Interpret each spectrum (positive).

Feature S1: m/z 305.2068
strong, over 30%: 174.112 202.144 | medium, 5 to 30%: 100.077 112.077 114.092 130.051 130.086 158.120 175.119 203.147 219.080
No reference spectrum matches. Tentative formulas, best first: C14H29N2O5+ 0.64. If right, neutral C14H28N2O5, [M+H]+. If C14H29N2O5+: fragment formulas: 202.144 C10H20NO3+, 174.112 C8H16NO3+, 130.086 C6H12NO2+, 114.092 C6H12NO+. tR 1.7 min.

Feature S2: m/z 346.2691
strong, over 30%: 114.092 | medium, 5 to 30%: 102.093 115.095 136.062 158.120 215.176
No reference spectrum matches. Tentative formulas, best first: C17H36N3O4+ 0.29. tR 1.7 min.

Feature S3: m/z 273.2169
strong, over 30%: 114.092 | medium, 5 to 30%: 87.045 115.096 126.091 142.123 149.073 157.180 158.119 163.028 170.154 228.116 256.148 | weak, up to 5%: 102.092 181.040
Ion C14H29N2O3+, likely [M+H]+ of C14H28N2O3; structure open. tR 2.0 min.
Assigned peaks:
102.092 C5H12NO+ loss of C9H17NO2
114.092 C6H12NO+ loss of C8H17NO2
126.091 C7H12NO+ loss of C7H17NO2
142.123 C8H16NO+ loss of C6H13NO2
170.154 C10H20NO+ loss of C4H9NO2

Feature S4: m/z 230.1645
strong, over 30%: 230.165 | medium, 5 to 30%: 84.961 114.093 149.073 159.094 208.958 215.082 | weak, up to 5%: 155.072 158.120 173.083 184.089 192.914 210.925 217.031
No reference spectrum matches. No formula scored well. tR 2.1 min.

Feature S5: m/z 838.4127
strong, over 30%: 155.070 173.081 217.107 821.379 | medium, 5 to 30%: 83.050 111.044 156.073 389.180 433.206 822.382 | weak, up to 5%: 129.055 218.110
Ion C38H64NO19+, likely [M+NH4]+ of C38H60O19; structure open. tR 5.5 min.
Assigned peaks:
83.050 C5H7O+
111.044 C6H7O2+
129.055 C6H9O3+
173.081 C8H13O4+
217.107 C10H17O5+
389.180 C18H29O9+
433.206 C20H33O10+
821.379 C38H61O19+ loss of NH3

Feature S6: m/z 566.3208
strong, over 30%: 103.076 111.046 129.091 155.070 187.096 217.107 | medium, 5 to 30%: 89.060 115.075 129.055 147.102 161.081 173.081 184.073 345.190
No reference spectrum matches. No formula scored well. By mass alone: 89.060 C4H9O2+. Commonly read as 89.060 (polyethylene glycol unit), though other structures fit. tR 5.8 min.

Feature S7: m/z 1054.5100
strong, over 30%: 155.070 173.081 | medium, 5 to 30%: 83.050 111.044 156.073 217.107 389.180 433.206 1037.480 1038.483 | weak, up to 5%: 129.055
Tentative composition C48H80NO24+. tR 5.9 min.
Assigned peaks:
83.050 C5H7O+
111.044 C6H7O2+
129.055 C6H9O3+
173.081 C8H13O4+
217.107 C10H17O5+
389.180 C18H29O9+
433.206 C20H33O10+
1037.480 C48H77O24+ loss of NH3
1038.483 C47H76NO24+ loss of CH4

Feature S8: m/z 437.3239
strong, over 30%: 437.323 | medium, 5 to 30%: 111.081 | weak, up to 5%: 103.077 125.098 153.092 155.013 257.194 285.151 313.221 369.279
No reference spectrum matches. Tentative formulas, best first: C26H45O5+ 0.16. By mass alone: 153.092 C9H13O2+. tR 8.4 min.

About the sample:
Species: Homo sapiens
MS platform: Q Exactive
Study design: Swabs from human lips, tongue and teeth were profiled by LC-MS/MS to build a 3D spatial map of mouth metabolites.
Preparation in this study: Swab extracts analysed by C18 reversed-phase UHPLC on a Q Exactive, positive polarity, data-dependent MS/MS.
Material: mouth swab
Method: C18 RP-UHPLC, Q Exactive, positive mode
Project: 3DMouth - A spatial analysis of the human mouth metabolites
